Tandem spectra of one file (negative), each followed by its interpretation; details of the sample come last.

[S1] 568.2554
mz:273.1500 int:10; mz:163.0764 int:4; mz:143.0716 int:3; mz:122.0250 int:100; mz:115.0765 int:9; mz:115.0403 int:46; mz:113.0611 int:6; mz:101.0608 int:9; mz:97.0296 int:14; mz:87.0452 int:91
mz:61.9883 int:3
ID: Candidate ion formulas, none certain: C31H38NO9- (score 0.89, explains 98%). Top candidate: [M-H]- of C31H39NO9. Assuming C31H38NO9-: main product ions: 273.1500 C17H21O3-, 163.0764 C10H11O2-, 122.0250 C6H4NO2-, 115.0765 C6H11O2-, 115.0403 C5H7O3-, 113.0611 C6H9O2-, 101.0608 C5H9O2-, 97.0296 C5H5O2-, 87.0452 C4H7O2-. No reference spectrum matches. Collision energy 27.5.

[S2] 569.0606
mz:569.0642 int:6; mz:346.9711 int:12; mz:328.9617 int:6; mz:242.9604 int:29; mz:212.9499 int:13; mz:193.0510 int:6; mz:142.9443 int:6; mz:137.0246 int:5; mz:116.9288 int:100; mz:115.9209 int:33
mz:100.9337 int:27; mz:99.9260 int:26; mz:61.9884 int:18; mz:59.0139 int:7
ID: Reads as inorganic or metal-containing ion. Collision energy 27.5.

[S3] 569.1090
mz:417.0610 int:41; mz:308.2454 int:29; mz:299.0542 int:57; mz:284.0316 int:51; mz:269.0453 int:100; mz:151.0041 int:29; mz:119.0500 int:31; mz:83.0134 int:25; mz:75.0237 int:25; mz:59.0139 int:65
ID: Best ion formula, uncertain: C31H21O11-. Collision energy 27.5.
Peak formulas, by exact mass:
59.0139 C2H3O2-
83.0134 C4H3O2-
119.0500 C8H7O-
269.0453 C15H9O5-
417.0610 C23H13O8-

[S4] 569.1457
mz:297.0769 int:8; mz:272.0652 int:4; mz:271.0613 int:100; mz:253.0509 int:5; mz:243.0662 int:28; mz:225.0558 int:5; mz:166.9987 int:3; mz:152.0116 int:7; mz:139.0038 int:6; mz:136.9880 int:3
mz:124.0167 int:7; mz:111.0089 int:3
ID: No formula scored well. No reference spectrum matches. Collision energy 27.5.

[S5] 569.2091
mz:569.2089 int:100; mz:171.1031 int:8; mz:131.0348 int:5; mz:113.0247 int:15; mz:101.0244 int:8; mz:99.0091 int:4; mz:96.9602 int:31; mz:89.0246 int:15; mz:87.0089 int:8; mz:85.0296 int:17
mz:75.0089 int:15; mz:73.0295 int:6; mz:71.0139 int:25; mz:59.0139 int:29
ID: Ion C23H37O16-, likely [M-H]- of C23H38O16; structure open. Collision energy 27.5.
Peak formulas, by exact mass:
59.0139 C2H3O2-
71.0139 C3H3O2-
73.0295 C3H5O2-
75.0089 C2H3O3-
85.0296 C4H5O2-
87.0089 C3H3O3-
89.0246 C3H5O3-
99.0091 C4H3O3-
101.0244 C4H5O3-
113.0247 C5H5O3-
131.0348 C5H7O4-
171.1031 C9H15O3-
569.2089 C23H37O16- precursor

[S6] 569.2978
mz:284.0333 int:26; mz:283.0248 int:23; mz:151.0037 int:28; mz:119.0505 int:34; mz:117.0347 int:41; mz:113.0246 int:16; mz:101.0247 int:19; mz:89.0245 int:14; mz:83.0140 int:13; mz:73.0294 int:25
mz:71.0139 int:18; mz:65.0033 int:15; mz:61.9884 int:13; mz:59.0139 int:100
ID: Best ion formula, uncertain: C29H45O11-. Collision energy 27.5.
Peak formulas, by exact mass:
59.0139 C2H3O2-
65.0033 C4HO-
71.0139 C3H3O2-
73.0294 C3H5O2-
83.0140 C4H3O2-
89.0245 C3H5O3-
101.0247 C4H5O3-
113.0246 C5H5O3-
117.0347 C8H5O-
119.0505 C8H7O-
284.0333 C15H8O6-•

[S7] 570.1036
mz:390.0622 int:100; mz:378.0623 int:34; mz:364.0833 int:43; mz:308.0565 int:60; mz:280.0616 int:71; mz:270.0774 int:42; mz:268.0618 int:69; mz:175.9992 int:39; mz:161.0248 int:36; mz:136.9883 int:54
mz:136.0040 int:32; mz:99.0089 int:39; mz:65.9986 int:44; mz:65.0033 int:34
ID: Candidate ion formulas, none certain: C30H20NO11- (score 0.78, explains 100%). Top candidate: [M-H]- of C30H21NO11. Assuming C30H20NO11-: assigned ions: 390.0622 C21H12NO7-, 378.0623 C20H12NO7-, 364.0833 C20H14NO6-, 308.0565 C17H10NO5-, 280.0616 C16H10NO4-, 270.0774 C15H12NO4-, 268.0618 C15H10NO4-, 161.0248 C9H5O3-, 99.0089 C4H3O3-, 65.9986 C3NO-, 65.0033 C4HO-. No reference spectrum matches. Collision energy 27.5.

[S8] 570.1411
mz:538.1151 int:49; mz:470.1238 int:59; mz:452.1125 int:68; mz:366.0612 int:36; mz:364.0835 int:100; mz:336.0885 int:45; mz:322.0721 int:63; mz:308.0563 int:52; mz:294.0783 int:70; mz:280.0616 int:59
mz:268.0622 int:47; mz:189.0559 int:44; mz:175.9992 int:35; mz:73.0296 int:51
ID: Losses from the precursor: CH4O to 538.1151. Candidate ion formulas, none certain: C31H24NO10- (score 0.84, explains 100%). Assuming C31H24NO10-: fragments: 538.1151 C30H20NO9-, 470.1238 C27H20NO7-, 366.0612 C19H12NO7-, 364.0835 C20H14NO6-, 336.0885 C19H14NO5-, 322.0721 C18H12NO5-, 308.0563 C17H10NO5-, 294.0783 C17H12NO4-, 280.0616 C16H10NO4-, 268.0622 C15H10NO4-, 189.0559 C11H9O3-, 73.0296 C3H5O2-. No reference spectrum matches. Collision energy 27.5.

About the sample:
Organism listed for the study: Scutellaria barbata
Acquired on: Q Exactive
Title: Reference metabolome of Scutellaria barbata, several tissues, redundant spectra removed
